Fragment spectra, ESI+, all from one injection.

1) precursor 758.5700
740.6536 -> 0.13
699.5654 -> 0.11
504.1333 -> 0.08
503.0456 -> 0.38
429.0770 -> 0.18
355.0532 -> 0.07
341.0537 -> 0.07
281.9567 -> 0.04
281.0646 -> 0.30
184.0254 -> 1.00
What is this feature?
Ion formula probably C42H81NO8P+. Elutes at 30.4 min.

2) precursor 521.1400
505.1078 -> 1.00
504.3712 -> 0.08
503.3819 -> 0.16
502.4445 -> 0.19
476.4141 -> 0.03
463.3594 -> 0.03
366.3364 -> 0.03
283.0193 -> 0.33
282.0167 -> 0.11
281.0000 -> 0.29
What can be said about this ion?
Tentative formulas, best first: C15H31N4O12P2+ (score 0.18, explains 54%). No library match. Elutes at 31.7 min.

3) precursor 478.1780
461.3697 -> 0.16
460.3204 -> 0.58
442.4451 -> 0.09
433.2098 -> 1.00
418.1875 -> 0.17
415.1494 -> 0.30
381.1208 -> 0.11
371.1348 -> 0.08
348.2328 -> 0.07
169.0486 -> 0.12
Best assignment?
No formula scored well. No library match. Elutes at 33.0 min.

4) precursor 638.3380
622.3878 -> 0.58
621.3785 -> 0.09
594.5460 -> 0.07
593.4663 -> 0.05
584.2837 -> 0.06
583.2931 -> 1.00 "C30H49O7P2+ (C3H5N lost)"
582.3051 -> 0.23
534.2687 -> 0.06
432.1638 -> 0.05
431.1761 -> 0.04
Best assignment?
Ion formula probably C33H54NO7P2+. Another ion of the same compound would help confirm this. Elutes at 34.6 min.

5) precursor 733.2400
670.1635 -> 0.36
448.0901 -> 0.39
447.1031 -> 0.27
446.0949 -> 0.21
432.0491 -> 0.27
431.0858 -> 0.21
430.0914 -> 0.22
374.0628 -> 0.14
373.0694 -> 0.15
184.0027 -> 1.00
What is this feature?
Tentative formulas, best first: C29H41N4O18+ (score 0.09, explains 100%). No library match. Elutes at 34.8 min.

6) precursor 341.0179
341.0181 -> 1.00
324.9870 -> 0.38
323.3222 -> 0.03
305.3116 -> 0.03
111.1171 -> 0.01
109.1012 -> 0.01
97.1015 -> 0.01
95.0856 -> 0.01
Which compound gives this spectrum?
Tentative formulas, best first: C10H15O9P2+ (score 0.31, explains 60%). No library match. Elutes at 34.9 min.

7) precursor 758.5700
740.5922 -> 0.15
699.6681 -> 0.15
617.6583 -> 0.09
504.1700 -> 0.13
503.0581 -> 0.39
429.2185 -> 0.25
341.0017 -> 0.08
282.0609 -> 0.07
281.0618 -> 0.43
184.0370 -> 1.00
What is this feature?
Ion formula probably C42H81NO8P+. Elutes at 36.1 min.

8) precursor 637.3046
637.3066 -> 0.07 "precursor"
581.2431 -> 0.99 "C29H43O8P2+ (C4H8 lost)"
525.1801 -> 1.00 "C25H35O8P2+ (C8H16 lost)"
469.1178 -> 0.32 "C21H27O8P2+ (C12H24 lost)"
449.1467 -> 0.05
393.0869 -> 0.82 "C15H23O8P2+"
337.0243 -> 0.90 "C11H15O8P2+"
295.1088 -> 0.06
239.0470 -> 0.15 "C11H12O4P+"
147.1169 -> 0.21 "C11H15+"
Identity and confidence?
Ion formula probably C33H51O8P2+. Elutes at 36.4 min.
Ranked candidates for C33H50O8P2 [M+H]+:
- CC(C)(C)c1ccc(OP2(=O)OCC3(CO2)COP(=O)(Oc2ccc(C(C)(C)C)cc2C(C)(C)C)OC3)c(C(C)(C)C)c1, p=0.28
- other, p=0.72

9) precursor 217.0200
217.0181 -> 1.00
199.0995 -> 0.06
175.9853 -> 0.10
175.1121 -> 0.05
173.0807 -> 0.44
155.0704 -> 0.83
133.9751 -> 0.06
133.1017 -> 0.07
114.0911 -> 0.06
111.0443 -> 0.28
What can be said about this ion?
No formula scored well. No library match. Elutes at 37.2 min.

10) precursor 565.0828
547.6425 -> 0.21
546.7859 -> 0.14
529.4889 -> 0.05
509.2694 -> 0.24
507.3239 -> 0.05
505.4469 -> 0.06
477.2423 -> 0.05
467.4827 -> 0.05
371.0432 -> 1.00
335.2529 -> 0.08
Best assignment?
Ion formula probably C16H27N2O16P2+. This scan alone may not settle the call. Elutes at 37.4 min.

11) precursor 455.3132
455.3139 -> 1.00 "precursor"
437.2108 -> 0.02
413.4842 -> 0.01
396.8590 -> 0.01
329.1738 -> 0.11 "C18H26NaO4+ (C9H18 lost)"
315.1571 -> 0.18 "C17H24NaO4+ (C10H20 lost)"
272.1488 -> 0.01
209.1709 -> 0.01
189.0167 -> 0.02 "C8H6NaO4+"
171.0055 -> 0.04
Identity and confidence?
Likely formula C27H44O4 ([M+Na]+, ion C27H44NaO4+). Class: Benzene and substituted derivatives. This scan alone may not settle the call. Elutes at 37.8 min.
Ranked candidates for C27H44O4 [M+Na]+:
- 2-O-decyl 1-O-nonyl benzene-1,2-dicarboxylate, CCCCCCCCCCOC(=O)c1ccccc1C(=O)OCCCCCCCCC, p=0.33
- CC(C)CCCCCCCOC(=O)c1ccccc1C(=O)OCCCCCCC(C)C, p=0.06
- 2-O-(8-methylnonyl) 1-O-nonyl benzene-1,2-dicarboxylate, CCCCCCCCCOC(=O)c1ccccc1C(=O)OCCCCCCCC(C)C, p=0.04
- other, p=0.57

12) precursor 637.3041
637.3049 -> 0.06 "precursor"
581.2422 -> 0.90 "C29H43O8P2+ (C4H8 lost)"
525.1797 -> 1.00 "C25H35O8P2+ (C8H16 lost)"
469.1166 -> 0.31 "C21H27O8P2+ (C12H24 lost)"
393.0865 -> 0.85 "C15H23O8P2+"
337.0236 -> 0.81 "C11H15O8P2+"
295.1086 -> 0.04
239.0463 -> 0.15 "C11H12O4P+"
184.0742 -> 0.03
147.1168 -> 0.20 "C11H15+"
Annotation?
[M+H]+ of C33H50O8P2; a weak lead is CC(C)(C)c1ccc(OP2(=O)OCC3(CO2)COP(=O)(Oc2ccc(C(C)(C)C)cc2C(C)(C)C)OC3)c(C(C)(C)C)c1 or something close to it. Elutes at 38.2 min.
Ranked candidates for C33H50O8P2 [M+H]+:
- CC(C)(C)c1ccc(OP2(=O)OCC3(CO2)COP(=O)(Oc2ccc(C(C)(C)C)cc2C(C)(C)C)OC3)c(C(C)(C)C)c1, p=0.38
- other, p=0.62

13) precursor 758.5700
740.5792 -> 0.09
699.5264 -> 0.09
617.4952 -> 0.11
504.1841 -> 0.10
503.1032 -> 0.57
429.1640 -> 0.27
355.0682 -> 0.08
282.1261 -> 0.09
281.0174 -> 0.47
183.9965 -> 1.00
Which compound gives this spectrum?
Ion formula probably C42H81NO8P+. Elutes at 38.4 min.

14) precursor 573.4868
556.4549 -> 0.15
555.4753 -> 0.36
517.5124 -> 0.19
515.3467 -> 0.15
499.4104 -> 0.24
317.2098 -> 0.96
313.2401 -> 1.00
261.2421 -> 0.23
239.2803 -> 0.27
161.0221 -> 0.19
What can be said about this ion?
Ion formula probably C37H65O4+. Elutes at 38.6 min.

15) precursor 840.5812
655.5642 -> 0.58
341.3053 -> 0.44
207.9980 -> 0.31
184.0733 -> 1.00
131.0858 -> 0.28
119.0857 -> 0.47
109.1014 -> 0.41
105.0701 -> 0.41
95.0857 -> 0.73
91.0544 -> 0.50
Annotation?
By mass alone: 131.0858 C10H11+, 119.0857 C9H11+, 109.1014 C8H13+, 105.0701 C8H9+, 95.0857 C7H11+, 91.0544 C7H7+. Commonly read as 91.0544 (benzyl or tropylium), though other structures fit. No formula scored well. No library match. Elutes at 39.0 min.

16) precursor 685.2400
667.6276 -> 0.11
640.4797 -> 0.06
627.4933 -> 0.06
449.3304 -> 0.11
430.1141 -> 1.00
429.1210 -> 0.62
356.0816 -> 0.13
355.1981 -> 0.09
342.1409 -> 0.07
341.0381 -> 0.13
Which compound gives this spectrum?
Tentative formulas, best first: C25H41N4O18+ (score 0.11, explains 65%). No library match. Elutes at 39.1 min.

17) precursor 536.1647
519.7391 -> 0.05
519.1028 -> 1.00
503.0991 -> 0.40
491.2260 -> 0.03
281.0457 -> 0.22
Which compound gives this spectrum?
Reads as siloxane background ion. This scan alone may not settle the call. Elutes at 39.9 min.

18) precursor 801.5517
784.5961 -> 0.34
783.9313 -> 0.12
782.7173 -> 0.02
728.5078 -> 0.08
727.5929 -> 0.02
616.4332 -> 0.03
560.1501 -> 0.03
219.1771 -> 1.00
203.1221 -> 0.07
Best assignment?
Ion formula probably C48H73N4O6+. Another ion of the same compound would help confirm this. Some main peaks are unassigned, so the spectrum may be mixed. Elutes at 41.2 min.

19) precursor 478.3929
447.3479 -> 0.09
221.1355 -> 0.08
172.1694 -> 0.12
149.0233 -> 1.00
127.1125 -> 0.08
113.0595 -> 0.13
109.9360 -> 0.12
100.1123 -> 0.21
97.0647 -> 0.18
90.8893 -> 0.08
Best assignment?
By mass alone: 127.1125 C8H15O+, 100.1123 C6H14N+. Tentative formulas, best first: C26H56NO4S+ (score 0.09, explains 64%). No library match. Elutes at 41.3 min.

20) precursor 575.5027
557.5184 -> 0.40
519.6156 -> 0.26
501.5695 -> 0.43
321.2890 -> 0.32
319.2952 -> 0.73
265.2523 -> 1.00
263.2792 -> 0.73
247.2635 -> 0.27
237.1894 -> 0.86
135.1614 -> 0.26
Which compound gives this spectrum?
Ion formula probably C37H67O4+. Elutes at 41.5 min.

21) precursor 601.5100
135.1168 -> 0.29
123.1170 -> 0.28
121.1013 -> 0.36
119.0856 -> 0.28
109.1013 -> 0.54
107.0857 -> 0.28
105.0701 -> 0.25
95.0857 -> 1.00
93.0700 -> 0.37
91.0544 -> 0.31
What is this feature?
By mass alone: 135.1168 C10H15+, 123.1170 C9H15+, 121.1013 C9H13+, 119.0856 C9H11+, 109.1013 C8H13+, 107.0857 C8H11+, 105.0701 C8H9+, 95.0857 C7H11+, 93.0700 C7H9+, 91.0544 C7H7+. Commonly read as 91.0544 (benzyl or tropylium), though other structures fit. No formula scored well. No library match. Elutes at 41.9 min.

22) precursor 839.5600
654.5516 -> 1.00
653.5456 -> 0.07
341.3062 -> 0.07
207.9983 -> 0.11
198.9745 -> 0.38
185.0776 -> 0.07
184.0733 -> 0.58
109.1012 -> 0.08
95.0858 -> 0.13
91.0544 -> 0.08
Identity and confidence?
By mass alone: 109.1012 C8H13+, 95.0858 C7H11+, 91.0544 C7H7+. No formula scored well. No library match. Elutes at 42.0 min.

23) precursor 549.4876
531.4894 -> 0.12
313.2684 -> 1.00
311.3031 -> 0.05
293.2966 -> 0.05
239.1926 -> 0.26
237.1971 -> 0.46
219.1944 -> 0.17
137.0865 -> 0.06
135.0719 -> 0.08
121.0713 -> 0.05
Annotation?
Ion formula C35H65O4+; adduct and structure open. This scan alone may not settle the call. Some main peaks are unassigned, so the spectrum may be mixed. Elutes at 42.3 min.

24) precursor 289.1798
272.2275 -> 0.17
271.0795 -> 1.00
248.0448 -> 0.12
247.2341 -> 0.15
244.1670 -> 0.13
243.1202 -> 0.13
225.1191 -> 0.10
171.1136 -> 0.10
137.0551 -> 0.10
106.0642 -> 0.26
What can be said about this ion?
Ion formula probably C18H25O3+. The call may need more than this one scan. Some main peaks are unassigned, so the spectrum may be mixed. Elutes at 42.4 min.

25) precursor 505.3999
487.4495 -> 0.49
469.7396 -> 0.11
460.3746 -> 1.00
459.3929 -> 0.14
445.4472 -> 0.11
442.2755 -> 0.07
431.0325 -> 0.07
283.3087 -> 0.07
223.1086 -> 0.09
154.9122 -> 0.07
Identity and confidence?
Ion formula probably C30H53N2O4+. Another ion of the same compound would help confirm this. Elutes at 44.0 min.

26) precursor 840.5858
655.5665 -> 1.00
341.3072 -> 0.10
337.6826 -> 0.06
184.0736 -> 0.49
133.1010 -> 0.07 "C10H13+"
123.1167 -> 0.08 "C9H15+"
109.1013 -> 0.08 "C8H13+"
107.0862 -> 0.06 "C8H11+"
105.0706 -> 0.07 "C8H9+"
95.0855 -> 0.17 "C7H11+"
What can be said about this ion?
Ion formula probably C48H84NNaO7P+. The call may need more than this one scan. Elutes at 46.9 min.

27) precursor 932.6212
895.3144 -> 0.07
763.2982 -> 0.07
627.5276 -> 0.13
424.0892 -> 0.07
341.3075 -> 0.11 "C24H39N+•"
310.1671 -> 0.07
287.9942 -> 0.12
286.9910 -> 1.00
180.2038 -> 0.07
129.1488 -> 0.06
Identity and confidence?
Ion formula probably C49H91NO13P+. Elutes at 47.5 min.

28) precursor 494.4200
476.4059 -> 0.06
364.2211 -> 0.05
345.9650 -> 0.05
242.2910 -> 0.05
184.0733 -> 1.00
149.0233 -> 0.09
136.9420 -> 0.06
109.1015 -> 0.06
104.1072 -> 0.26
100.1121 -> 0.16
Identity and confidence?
By mass alone: 109.1015 C8H13+, 104.1072 C5H14NO+, 100.1121 C6H14N+. Commonly read as 104.1072 (choline), though other structures fit. No formula scored well. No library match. Elutes at 49.0 min.

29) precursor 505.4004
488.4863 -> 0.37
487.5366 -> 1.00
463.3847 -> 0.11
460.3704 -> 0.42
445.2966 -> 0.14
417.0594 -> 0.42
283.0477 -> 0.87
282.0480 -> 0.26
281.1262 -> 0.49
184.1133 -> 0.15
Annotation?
Ion formula probably C30H53N2O4+. This scan alone may not settle the call. Some main peaks are unassigned, so the spectrum may be mixed. Elutes at 49.3 min.

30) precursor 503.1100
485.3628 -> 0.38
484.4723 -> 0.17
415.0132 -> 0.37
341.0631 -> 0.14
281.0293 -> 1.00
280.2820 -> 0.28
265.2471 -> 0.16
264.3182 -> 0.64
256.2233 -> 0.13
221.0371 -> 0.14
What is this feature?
Reads as siloxane background ion. This scan alone may not settle the call. Elutes at 49.7 min.

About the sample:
Organism: Mus musculus
Instrument: LTQ Orbitrap Velos
Run details: material: lung; method: lipidomics LC-MS/MS positive mode, LTQ Orbitrap Velos; time: 2 days
Data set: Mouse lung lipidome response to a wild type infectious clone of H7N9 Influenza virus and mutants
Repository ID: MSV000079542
